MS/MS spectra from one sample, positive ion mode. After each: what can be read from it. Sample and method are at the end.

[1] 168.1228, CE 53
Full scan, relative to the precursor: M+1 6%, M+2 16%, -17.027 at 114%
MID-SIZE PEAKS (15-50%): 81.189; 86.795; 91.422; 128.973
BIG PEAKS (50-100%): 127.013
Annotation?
Ion formula probably C6H18NO4+. Another ion of the same compound would help confirm this. Much of the strong signal is not assigned to this ion. Observed at 25.7 min.

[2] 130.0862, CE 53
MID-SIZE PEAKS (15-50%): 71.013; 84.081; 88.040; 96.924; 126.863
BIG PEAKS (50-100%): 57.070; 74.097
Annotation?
C6H12NO2+; most likely C6H11NO2 as [M+H]+. No structure assigned. (p = 0.81) The spectrum may be mixed. Observed at 25.7 min.

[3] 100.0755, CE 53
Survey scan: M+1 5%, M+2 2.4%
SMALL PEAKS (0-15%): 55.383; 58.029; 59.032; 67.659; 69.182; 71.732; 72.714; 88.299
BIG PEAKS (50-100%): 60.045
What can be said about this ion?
Composition C5H10NO+; not identified further. (p = 1.00). Observed at 27.0 min.

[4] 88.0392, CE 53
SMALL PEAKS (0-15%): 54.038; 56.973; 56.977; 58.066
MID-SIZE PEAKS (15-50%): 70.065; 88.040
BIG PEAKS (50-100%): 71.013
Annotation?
Composition C3H6NO2+; not identified further. This scan alone may not settle the call. (p = 0.98) The spectrum may be mixed. Observed at 27.1 min.

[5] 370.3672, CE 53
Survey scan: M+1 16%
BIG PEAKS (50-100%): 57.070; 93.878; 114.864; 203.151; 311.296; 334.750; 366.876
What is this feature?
Ion formula probably C23H48NO2+. Much of the strong signal is not assigned to this ion. Observed at 27.7 min.

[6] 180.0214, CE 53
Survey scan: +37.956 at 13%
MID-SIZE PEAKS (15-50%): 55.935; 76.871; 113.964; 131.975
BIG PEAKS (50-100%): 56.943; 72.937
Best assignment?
Reads as inorganic or metal-containing ion. (p = 0.80). Observed at 27.8 min.

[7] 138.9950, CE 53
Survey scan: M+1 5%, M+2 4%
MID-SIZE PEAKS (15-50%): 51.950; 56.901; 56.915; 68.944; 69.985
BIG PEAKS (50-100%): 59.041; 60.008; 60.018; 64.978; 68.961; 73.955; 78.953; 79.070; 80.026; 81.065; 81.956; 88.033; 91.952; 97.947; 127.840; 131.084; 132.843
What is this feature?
Reads as inorganic or metal-containing ion. (p = 0.65). Observed at 28.0 min.

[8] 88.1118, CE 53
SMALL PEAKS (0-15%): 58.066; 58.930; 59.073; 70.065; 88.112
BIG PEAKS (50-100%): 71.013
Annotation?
Ion formula probably C5H14N+. Much of the strong signal is not assigned to this ion. The spectrum may be mixed. Observed at 29.2 min.

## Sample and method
Species: Rattus norvegicus
MS platform: Thermo Q Exactive Orbitrap
Sample: time: 3 weeks treatment; treatment: fluoxetine; health: control (group housed); dose: 15 mg/kg/day; material: serum; group: Control
Dataset: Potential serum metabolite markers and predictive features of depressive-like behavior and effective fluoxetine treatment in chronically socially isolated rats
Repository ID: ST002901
